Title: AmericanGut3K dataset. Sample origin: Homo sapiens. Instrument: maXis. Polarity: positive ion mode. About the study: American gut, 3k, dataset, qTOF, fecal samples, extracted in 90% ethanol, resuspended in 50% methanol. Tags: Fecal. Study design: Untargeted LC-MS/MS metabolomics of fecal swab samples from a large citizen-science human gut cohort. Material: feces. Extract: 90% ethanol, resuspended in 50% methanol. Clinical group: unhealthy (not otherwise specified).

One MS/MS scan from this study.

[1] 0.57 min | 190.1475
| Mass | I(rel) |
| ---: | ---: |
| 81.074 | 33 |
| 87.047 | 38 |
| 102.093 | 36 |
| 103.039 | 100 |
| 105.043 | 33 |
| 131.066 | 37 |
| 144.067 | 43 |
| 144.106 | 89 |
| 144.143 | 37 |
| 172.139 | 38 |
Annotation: Neutral losses: CH2O2 to 144.143, C2H6O to 144.106.
